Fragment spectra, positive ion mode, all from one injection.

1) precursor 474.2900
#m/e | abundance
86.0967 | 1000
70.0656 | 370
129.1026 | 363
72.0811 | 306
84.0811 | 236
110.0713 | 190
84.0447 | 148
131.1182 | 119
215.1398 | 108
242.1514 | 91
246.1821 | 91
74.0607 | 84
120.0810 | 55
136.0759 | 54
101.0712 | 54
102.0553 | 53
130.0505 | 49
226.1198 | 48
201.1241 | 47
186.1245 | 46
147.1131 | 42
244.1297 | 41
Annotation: Ion formula probably C21H40N5O7+. (p = 0.89). RT = 2.5 min.
Peak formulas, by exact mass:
70.0656 C4H8N+
72.0811 C4H10N+
74.0607 C3H8NO+
84.0447 C4H6NO+
84.0811 C5H10N+
86.0967 C5H12N+
101.0712 C4H9N2O+
102.0553 C4H8NO2+
110.0713 C5H8N3+
120.0810 C8H10N+
129.1026 C6H13N2O+
130.0505 C5H8NO3+
131.1182 C6H15N2O+
136.0759 C8H10NO+
147.1131 C6H15N2O2+
186.1245 C8H16N3O2+
201.1241 C9H17N2O3+
215.1398 C10H19N2O3+
226.1198 C10H16N3O3+
244.1297 C10H18N3O4+
246.1821 C11H24N3O3+

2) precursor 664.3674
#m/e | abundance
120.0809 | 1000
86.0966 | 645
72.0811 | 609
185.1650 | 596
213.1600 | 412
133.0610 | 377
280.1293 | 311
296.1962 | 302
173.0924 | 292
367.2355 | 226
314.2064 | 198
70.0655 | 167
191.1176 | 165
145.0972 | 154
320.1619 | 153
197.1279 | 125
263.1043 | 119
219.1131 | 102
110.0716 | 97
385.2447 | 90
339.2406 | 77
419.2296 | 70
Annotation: C31H50N7O9+; most likely C31H49N7O9 as [M+H]+. No structure assigned. Class: Carboxylic acids and derivatives. (p = 0.88). RT = 2.8 min.
Peak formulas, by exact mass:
70.0655 C4H8N+
72.0811 C4H10N+
86.0966 C5H12N+
110.0716 C5H8N3+
120.0809 C8H10N+
133.0610 C4H9N2O3+
145.0972 C6H13N2O2+
173.0924 C7H13N2O3+
185.1650 C10H21N2O+
191.1176 C11H15N2O+
197.1279 C10H17N2O2+
213.1600 C11H21N2O2+
219.1131 C12H15N2O2+
263.1043 C14H11N6+
280.1293 C13H18N3O4+
314.2064 C13H26N6O3+•
367.2355 C18H31N4O4+

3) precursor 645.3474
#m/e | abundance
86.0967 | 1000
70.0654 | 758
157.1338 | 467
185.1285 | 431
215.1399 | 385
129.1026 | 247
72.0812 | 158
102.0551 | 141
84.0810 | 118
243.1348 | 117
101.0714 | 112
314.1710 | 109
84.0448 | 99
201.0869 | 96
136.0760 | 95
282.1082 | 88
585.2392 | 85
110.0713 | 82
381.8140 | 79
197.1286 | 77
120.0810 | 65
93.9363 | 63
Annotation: C28H49N6O11+; most likely C28H48N6O11 as [M+H]+. No structure assigned. (p = 0.71). RT = 2.7 min.
Peak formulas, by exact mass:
70.0654 C4H8N+
72.0812 C4H10N+
84.0448 C4H6NO+
84.0810 C5H10N+
86.0967 C5H12N+
101.0714 C4H9N2O+
102.0551 C4H8NO2+
110.0713 C5H8N3+
120.0810 C8H10N+
129.1026 C6H13N2O+
136.0760 C8H10NO+
157.1338 C8H17N2O+
185.1285 C9H17N2O2+
197.1286 C10H17N2O2+
201.0869 C8H13N2O4+
215.1399 C10H19N2O3+
282.1082 C12H16N3O5+
314.1710 C14H24N3O5+

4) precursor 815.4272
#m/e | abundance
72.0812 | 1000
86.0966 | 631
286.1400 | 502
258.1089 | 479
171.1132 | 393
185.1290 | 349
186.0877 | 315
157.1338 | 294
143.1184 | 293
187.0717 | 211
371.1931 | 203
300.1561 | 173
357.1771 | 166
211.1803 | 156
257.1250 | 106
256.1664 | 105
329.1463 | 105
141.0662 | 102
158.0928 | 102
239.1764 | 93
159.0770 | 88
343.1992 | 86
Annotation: By mass alone: 171.1132 C8H15N2O2+, 159.0770 C6H11N2O3+, 158.0928 C6H12N3O2+, 157.1338 C8H17N2O+, 143.1184 C7H15N2O+, 141.0662 C6H9N2O2+, 86.0966 C5H12N+, 72.0812 C4H10N+. Often a marker: 86.0966 (leucine or isoleucine immonium); isomers are possible. RT = 2.5 min

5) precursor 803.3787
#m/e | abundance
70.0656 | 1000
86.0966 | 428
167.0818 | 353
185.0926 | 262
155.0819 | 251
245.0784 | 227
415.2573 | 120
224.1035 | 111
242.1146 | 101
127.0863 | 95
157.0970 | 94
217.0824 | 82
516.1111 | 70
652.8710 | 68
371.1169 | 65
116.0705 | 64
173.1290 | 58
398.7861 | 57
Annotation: C33H55N8O15+; most likely C33H54N8O15 as [M+H]+. No structure assigned. Class: Polypeptides. (p = 0.77). RT = 2.6 min.
Peak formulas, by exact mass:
70.0656 C4H8N+
86.0966 C5H12N+
116.0705 C5H10NO2+
127.0863 C6H11N2O+
155.0819 C7H11N2O2+
157.0970 C7H13N2O2+
167.0818 C8H11N2O2+
173.1290 C8H17N2O2+
185.0926 C8H13N2O3+
217.0824 C8H13N2O5+
224.1035 C10H14N3O3+
245.0784 C10H9N6O2+
371.1169 C9H19N6O10+
516.1111 C19H22N3O14+

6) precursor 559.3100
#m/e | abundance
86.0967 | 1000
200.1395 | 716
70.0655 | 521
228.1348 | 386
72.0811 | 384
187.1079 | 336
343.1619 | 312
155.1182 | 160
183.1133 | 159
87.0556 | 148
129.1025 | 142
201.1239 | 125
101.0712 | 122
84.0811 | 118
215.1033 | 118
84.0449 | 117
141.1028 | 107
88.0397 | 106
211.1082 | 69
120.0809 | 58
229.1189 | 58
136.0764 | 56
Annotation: C24H43N6O9+; most likely C24H42N6O9 as [M+H]+. No structure assigned. A better scan would help confirm this. (p = 0.73). RT = 2.7 min.
Peak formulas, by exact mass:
70.0655 C4H8N+
72.0811 C4H10N+
84.0449 C4H6NO+
84.0811 C5H10N+
86.0967 C5H12N+
87.0556 C3H7N2O+
88.0397 C3H6NO2+
101.0712 C4H9N2O+
120.0809 C8H10N+
129.1025 C6H13N2O+
136.0764 C8H10NO+
141.1028 C7H13N2O+
155.1182 C8H15N2O+
183.1133 C9H15N2O2+
187.1079 C8H15N2O3+
200.1395 C9H18N3O2+
201.1239 C9H17N2O3+
211.1082 C10H15N2O3+
228.1348 C10H18N3O3+
229.1189 C10H17N2O4+
343.1619 C14H23N4O6+

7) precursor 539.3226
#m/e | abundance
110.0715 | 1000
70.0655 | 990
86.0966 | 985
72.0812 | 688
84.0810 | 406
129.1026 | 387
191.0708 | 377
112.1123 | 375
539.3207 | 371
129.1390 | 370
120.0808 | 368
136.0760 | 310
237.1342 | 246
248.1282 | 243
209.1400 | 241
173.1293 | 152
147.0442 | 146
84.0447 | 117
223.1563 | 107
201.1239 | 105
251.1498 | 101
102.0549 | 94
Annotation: C30H43N4O5+; most likely C30H42N4O5 as [M+H]+. No structure assigned. A better scan would help confirm this. (p = 0.76). RT = 2.6 min.
Peak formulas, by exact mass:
70.0655 C4H8N+
72.0812 C4H10N+
84.0447 C4H6NO+
84.0810 C5H10N+
86.0966 C5H12N+
102.0549 C4H8NO2+
110.0715 C5H8N3+
112.1123 C7H14N+
120.0808 C8H10N+
129.1026 C6H13N2O+
129.1390 C7H17N2+
136.0760 C8H10NO+
147.0442 C9H7O2+
173.1293 C8H17N2O2+
191.0708 C11H11O3+
201.1239 C9H17N2O3+
209.1400 C10H17N4O+
223.1563 C11H19N4O+
237.1342 C11H17N4O2+
248.1282 C14H18NO3+
251.1498 C12H19N4O2+
539.3207 precursor

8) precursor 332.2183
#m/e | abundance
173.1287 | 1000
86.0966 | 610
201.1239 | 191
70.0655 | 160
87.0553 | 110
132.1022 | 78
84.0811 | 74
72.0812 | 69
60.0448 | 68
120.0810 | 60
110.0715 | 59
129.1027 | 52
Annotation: Tentatively Ser-Ile-Leu, CCC(C)C(NC(=O)C(N)CO)C(=O)NC(CC(C)C)C(=O)O or a related isomer (C15H29N3O5, [M+H]+). Class: Carboxylic acids and derivatives. (p = 0.51). RT = 2.7 min.
Ranked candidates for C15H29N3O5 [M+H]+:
Ser-Ile-Ile, CCC(C)C(NC(=O)C(NC(=O)C(N)CO)C(C)CC)C(=O)O, p=0.16
Ser-Ile-Leu, CCC(C)C(NC(=O)C(N)CO)C(=O)NC(CC(C)C)C(=O)O, p=0.10
Ser-Leu-Leu, CC(C)CC(NC(=O)C(CC(C)C)NC(=O)C(N)CO)C(=O)O, p=0.04
Ser-Leu-Ile, CCC(C)C(NC(=O)C(CC(C)C)NC(=O)C(N)CO)C(=O)O, p=0.04
something else, p=0.66
Peak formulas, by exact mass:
60.0448 C2H6NO+
70.0655 C4H8N+
72.0812 C4H10N+
84.0811 C5H10N+
86.0966 C5H12N+
87.0553 C3H7N2O+
110.0715 C5H8N3+
120.0810 C8H10N+
129.1027 C6H13N2O+
132.1022 C6H14NO2+
173.1287 C8H17N2O2+
201.1239 C9H17N2O3+

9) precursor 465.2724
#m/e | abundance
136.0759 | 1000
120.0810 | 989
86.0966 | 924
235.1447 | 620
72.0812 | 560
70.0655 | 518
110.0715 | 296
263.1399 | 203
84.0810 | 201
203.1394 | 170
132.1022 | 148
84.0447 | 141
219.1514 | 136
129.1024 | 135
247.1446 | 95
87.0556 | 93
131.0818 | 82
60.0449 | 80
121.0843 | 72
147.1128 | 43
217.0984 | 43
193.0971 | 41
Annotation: Ion formula probably C23H37N4O6+. (p = 0.71). RT = 2.8 min.
Peak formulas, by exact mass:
60.0449 C2H6NO+
70.0655 C4H8N+
72.0812 C4H10N+
84.0447 C4H6NO+
84.0810 C5H10N+
86.0966 C5H12N+
87.0556 C3H7N2O+
110.0715 C5H8N3+
120.0810 C8H10N+
129.1024 C6H13N2O+
131.0818 C5H11N2O2+
132.1022 C6H14NO2+
136.0759 C8H10NO+
147.1128 C6H15N2O2+
193.0971 C10H13N2O2+
203.1394 C9H19N2O3+
217.0984 C12H13N2O2+
235.1447 C13H19N2O2+
247.1446 C14H19N2O2+
263.1399 C14H19N2O3+

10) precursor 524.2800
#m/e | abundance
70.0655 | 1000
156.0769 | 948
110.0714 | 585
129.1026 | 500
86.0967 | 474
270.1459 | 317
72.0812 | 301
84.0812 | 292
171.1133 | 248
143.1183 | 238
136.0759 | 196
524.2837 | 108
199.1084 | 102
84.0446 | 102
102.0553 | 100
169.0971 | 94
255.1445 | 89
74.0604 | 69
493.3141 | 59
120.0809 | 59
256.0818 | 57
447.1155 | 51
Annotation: By mass alone: 171.1133 C8H15N2O2+, 169.0971 C8H13N2O2+, 156.0769 C6H10N3O2+, 143.1183 C7H15N2O+, 136.0759 C8H10NO+, 129.1026 C6H13N2O+, 120.0809 C8H10N+, 110.0714 C5H8N3+, 102.0553 C4H8NO2+, 86.0967 C5H12N+, 84.0812 C5H10N+, 84.0446 C4H6NO+, 74.0604 C3H8NO+, 72.0812 C4H10N+, 70.0655 C4H8N+. Often a marker: 136.0759 (tyrosine immonium), 110.0714 (histidine immonium), 86.0967 (leucine or isoleucine immonium); isomers are possible. RT = 2.4 min

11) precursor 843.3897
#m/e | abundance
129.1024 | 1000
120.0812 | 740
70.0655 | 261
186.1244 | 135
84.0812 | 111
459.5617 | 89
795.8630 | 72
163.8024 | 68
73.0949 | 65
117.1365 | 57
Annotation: C39H55N8O13+; most likely C39H54N8O13 as [M+H]+. No structure assigned. Class: Polypeptides. (p = 0.80). RT = 2.7 min.
Peak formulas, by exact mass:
70.0655 C4H8N+
84.0812 C5H10N+
120.0812 C8H10N+
129.1024 C6H13N2O+
186.1244 C8H16N3O2+

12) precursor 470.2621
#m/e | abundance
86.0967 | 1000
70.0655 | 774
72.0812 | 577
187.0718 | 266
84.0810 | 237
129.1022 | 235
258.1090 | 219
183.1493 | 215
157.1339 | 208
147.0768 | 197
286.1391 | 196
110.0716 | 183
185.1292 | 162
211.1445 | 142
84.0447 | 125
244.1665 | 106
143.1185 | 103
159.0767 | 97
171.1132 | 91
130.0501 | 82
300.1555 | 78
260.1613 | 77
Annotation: C21H36N5O7+; most likely C21H35N5O7 as [M+H]+. No structure assigned. A better scan would help confirm this. (p = 0.74). RT = 2.5 min.
Peak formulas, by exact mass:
70.0655 C4H8N+
72.0812 C4H10N+
84.0447 C4H6NO+
84.0810 C5H10N+
86.0967 C5H12N+
110.0716 C5H8N3+
129.1022 C6H13N2O+
130.0501 C5H8NO3+
143.1185 C7H15N2O+
147.0768 C5H11N2O3+
157.1339 C8H17N2O+
159.0767 C6H11N2O3+
171.1132 C8H15N2O2+
183.1493 C10H19N2O+
185.1292 C9H17N2O2+
187.0718 C7H11N2O4+
211.1445 C11H19N2O2+
244.1665 C11H22N3O3+
258.1090 C10H16N3O5+
260.1613 C11H22N3O4+
286.1391 C12H20N3O5+
300.1555 C13H22N3O5+

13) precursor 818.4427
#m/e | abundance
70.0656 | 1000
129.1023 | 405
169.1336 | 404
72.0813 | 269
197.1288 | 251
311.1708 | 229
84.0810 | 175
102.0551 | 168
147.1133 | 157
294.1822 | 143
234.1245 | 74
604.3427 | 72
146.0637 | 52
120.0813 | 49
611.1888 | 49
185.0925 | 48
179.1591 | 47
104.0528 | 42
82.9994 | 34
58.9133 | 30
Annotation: Tentatively CC(C)C(N)C(=O)NC(CC(=O)O)C(=O)N1CCCC1C(=O)NC(C(=O)NC(CC(N)=O)C(=O)NC(Cc1ccccc1)C(=O)NC(CCCCN)C(=O)O)C(C)C or a related isomer (C38H59N9O11, [M+H]+). (p = 0.60). RT = 2.5 min.
Ranked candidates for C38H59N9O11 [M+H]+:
CC(C)C(N)C(=O)NC(CC(=O)O)C(=O)N1CCCC1C(=O)NC(C(=O)NC(CC(N)=O)C(=O)NC(Cc1ccccc1)C(=O)NC(CCCCN)C(=O)O)C(C)C, p=0.60
something else, p=0.40
Peak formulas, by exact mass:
70.0656 C4H8N+
72.0813 C4H10N+
84.0810 C5H10N+
102.0551 C4H8NO2+
120.0813 C8H10N+
129.1023 C6H13N2O+
147.1133 C6H15N2O2+
169.1336 C9H17N2O+
185.0925 C8H13N2O3+
197.1288 C10H17N2O2+
234.1245 C12H16N3O2+
294.1822 C15H24N3O3+

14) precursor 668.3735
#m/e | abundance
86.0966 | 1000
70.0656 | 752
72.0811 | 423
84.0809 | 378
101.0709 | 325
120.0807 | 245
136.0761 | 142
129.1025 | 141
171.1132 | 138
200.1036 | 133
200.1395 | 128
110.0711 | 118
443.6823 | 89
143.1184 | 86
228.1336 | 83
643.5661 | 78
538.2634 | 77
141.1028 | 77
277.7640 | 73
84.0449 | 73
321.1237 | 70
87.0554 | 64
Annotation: By mass alone: 171.1132 C8H15N2O2+, 143.1184 C7H15N2O+, 141.1028 C7H13N2O+, 136.0761 C8H10NO+, 129.1025 C6H13N2O+, 120.0807 C8H10N+, 110.0711 C5H8N3+, 101.0709 C4H9N2O+, 87.0554 C3H7N2O+, 86.0966 C5H12N+, 84.0809 C5H10N+, 84.0449 C4H6NO+, 72.0811 C4H10N+, 70.0656 C4H8N+. Often a marker: 120.0807 (phenylalanine immonium), 86.0966 (leucine or isoleucine immonium), 84.0809 (lysine or pipecolate immonium); isomers are possible. RT = 2.8 min

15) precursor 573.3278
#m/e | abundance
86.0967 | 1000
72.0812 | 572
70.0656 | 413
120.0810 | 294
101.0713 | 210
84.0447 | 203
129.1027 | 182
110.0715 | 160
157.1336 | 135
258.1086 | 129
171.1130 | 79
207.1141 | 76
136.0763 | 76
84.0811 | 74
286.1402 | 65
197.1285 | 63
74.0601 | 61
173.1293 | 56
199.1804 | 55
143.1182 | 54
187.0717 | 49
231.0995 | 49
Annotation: By mass alone: 171.1130 C8H15N2O2+, 157.1336 C8H17N2O+, 143.1182 C7H15N2O+, 136.0763 C8H10NO+, 129.1027 C6H13N2O+, 120.0810 C8H10N+, 110.0715 C5H8N3+, 101.0713 C4H9N2O+, 86.0967 C5H12N+, 84.0811 C5H10N+, 84.0447 C4H6NO+, 74.0601 C3H8NO+, 72.0812 C4H10N+, 70.0656 C4H8N+. Often a marker: 120.0810 (phenylalanine immonium), 110.0715 (histidine immonium), 86.0967 (leucine or isoleucine immonium); isomers are possible. Candidate ion formulas, none certain: C30H45N4O7+ 0.11. RT = 2.7 min

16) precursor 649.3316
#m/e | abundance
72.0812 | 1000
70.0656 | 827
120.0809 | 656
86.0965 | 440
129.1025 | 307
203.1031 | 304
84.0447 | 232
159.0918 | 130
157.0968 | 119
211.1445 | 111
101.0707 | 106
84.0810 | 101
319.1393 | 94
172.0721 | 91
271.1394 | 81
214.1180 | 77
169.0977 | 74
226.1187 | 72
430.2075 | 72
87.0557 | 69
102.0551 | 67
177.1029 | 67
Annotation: C29H45N8O9+; most likely C29H44N8O9 as [M+H]+. No structure assigned. (p = 0.81). RT = 2.7 min.
Peak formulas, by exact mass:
70.0656 C4H8N+
72.0812 C4H10N+
84.0447 C4H6NO+
84.0810 C5H10N+
86.0965 C5H12N+
87.0557 C3H7N2O+
101.0707 C4H9N2O+
102.0551 C4H8NO2+
120.0809 C8H10N+
129.1025 C6H13N2O+
157.0968 C7H13N2O2+
159.0918 C10H11N2+
169.0977 C8H13N2O2+
172.0721 C6H10N3O3+
177.1029 C10H13N2O+
203.1031 C8H15N2O4+
211.1445 C11H19N2O2+
214.1180 C9H16N3O3+
226.1187 C10H16N3O3+
271.1394 C10H23O8+
319.1393 C14H23O8+
430.2075 C20H32NO9+

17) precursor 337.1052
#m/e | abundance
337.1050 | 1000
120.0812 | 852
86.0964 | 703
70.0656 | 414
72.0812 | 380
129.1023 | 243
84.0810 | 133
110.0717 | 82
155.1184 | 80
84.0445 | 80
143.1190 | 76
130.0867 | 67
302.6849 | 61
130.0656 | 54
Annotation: By mass alone: 155.1184 C8H15N2O+, 130.0867 C6H12NO2+, 130.0656 C9H8N+, 129.1023 C6H13N2O+, 120.0812 C8H10N+, 110.0717 C5H8N3+, 86.0964 C5H12N+, 84.0810 C5H10N+, 84.0445 C4H6NO+, 72.0812 C4H10N+, 70.0656 C4H8N+. Often a marker: 120.0812 (phenylalanine immonium), 86.0964 (leucine or isoleucine immonium), 84.0810 (lysine or pipecolate immonium); isomers are possible. RT = 2.9 min

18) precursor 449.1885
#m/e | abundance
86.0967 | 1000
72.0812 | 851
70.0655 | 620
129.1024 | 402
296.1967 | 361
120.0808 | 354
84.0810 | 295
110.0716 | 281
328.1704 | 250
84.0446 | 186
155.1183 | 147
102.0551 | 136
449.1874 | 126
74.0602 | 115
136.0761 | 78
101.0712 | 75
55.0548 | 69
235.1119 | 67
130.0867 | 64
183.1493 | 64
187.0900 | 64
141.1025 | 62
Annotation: By mass alone: 155.1183 C8H15N2O+, 141.1025 C7H13N2O+, 136.0761 C8H10NO+, 130.0867 C6H12NO2+, 129.1024 C6H13N2O+, 120.0808 C8H10N+, 110.0716 C5H8N3+, 102.0551 C4H8NO2+, 101.0712 C4H9N2O+, 86.0967 C5H12N+, 84.0810 C5H10N+, 84.0446 C4H6NO+, 74.0602 C3H8NO+, 72.0812 C4H10N+, 70.0655 C4H8N+, 55.0548 C4H7+. Often a marker: 120.0808 (phenylalanine immonium), 110.0716 (histidine immonium), 86.0967 (leucine or isoleucine immonium); isomers are possible. Candidate ion formulas, none certain: C17H29N4O10+ 0.46; C18H33N4O5S2+ 0.10. RT = 2.9 min

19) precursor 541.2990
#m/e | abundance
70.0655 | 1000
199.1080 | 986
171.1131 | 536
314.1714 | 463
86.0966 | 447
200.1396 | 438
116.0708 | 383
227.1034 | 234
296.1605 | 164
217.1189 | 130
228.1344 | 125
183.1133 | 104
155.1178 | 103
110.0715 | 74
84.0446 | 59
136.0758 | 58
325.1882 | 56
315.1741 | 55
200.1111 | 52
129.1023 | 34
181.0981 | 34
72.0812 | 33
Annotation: C24H41N6O8+; most likely C24H40N6O8 as [M+H]+. No structure assigned. (p = 0.80). RT = 2.6 min.
Peak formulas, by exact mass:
70.0655 C4H8N+
84.0446 C4H6NO+
86.0966 C5H12N+
110.0715 C5H8N3+
116.0708 C5H10NO2+
136.0758 C8H10NO+
155.1178 C8H15N2O+
171.1131 C8H15N2O2+
183.1133 C9H15N2O2+
199.1080 C9H15N2O3+
200.1396 C9H18N3O2+
217.1189 C9H17N2O4+
228.1344 C10H18N3O3+
296.1605 C14H22N3O4+
314.1714 C14H24N3O5+
325.1882 C15H25N4O4+

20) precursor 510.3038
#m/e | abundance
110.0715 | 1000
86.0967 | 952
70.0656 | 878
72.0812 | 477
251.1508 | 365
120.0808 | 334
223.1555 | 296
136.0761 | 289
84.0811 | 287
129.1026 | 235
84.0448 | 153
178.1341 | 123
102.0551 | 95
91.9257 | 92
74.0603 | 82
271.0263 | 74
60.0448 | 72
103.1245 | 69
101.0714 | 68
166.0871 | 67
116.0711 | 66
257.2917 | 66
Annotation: Ion formula probably C23H40N7O6+. A better scan would help confirm this. (p = 0.74). RT = 2.5 min.
Peak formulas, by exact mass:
60.0448 C2H6NO+
70.0656 C4H8N+
72.0812 C4H10N+
74.0603 C3H8NO+
84.0448 C4H6NO+
84.0811 C5H10N+
86.0967 C5H12N+
101.0714 C4H9N2O+
102.0551 C4H8NO2+
110.0715 C5H8N3+
116.0711 C5H10NO2+
120.0808 C8H10N+
129.1026 C6H13N2O+
136.0761 C8H10NO+
166.0871 C9H12NO2+
178.1341 C10H16N3+
223.1555 C11H19N4O+
251.1508 C12H19N4O2+

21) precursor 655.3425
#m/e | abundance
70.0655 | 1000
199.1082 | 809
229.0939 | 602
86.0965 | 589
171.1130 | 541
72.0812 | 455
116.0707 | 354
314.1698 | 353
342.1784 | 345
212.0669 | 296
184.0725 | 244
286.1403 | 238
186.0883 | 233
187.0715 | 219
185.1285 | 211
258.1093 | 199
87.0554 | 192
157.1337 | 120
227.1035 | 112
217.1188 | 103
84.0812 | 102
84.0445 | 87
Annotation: C28H47N8O10+; most likely C28H46N8O10 as [M+H]+. No structure assigned. Class: Polypeptides. (p = 0.72). RT = 2.5 min.
Peak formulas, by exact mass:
70.0655 C4H8N+
72.0812 C4H10N+
84.0445 C4H6NO+
84.0812 C5H10N+
86.0965 C5H12N+
87.0554 C3H7N2O+
116.0707 C5H10NO2+
157.1337 C8H17N2O+
171.1130 C8H15N2O2+
184.0725 C7H10N3O3+
185.1285 C9H17N2O2+
186.0883 C7H12N3O3+
187.0715 C7H11N2O4+
199.1082 C9H15N2O3+
212.0669 C8H10N3O4+
217.1188 C9H17N2O4+
286.1403 C12H20N3O5+
342.1784 C14H24N5O5+

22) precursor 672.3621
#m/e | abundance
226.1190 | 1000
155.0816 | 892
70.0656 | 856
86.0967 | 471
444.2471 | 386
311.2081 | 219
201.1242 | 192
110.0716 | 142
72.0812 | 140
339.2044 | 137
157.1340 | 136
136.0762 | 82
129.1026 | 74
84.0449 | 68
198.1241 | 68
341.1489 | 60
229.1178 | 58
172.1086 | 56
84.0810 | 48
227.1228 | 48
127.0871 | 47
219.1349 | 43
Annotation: By mass alone: 172.1086 C7H14N3O2+, 157.1340 C8H17N2O+, 155.0816 C7H11N2O2+, 136.0762 C8H10NO+, 129.1026 C6H13N2O+, 110.0716 C5H8N3+, 86.0967 C5H12N+, 84.0449 C4H6NO+, 72.0812 C4H10N+, 70.0656 C4H8N+. Often a marker: 86.0967 (leucine or isoleucine immonium), 70.0656 (proline immonium); isomers are possible. RT = 2.7 min

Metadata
Sample origin: Mus musculus
MS platform: Q Exactive
Preparation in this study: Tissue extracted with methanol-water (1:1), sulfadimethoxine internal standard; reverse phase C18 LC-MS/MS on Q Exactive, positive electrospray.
Extract: methanol-water (1:1)
Method: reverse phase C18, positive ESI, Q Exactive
Dataset: ABX 3D Mouse Plates 1-16
Tags: 3DMouse
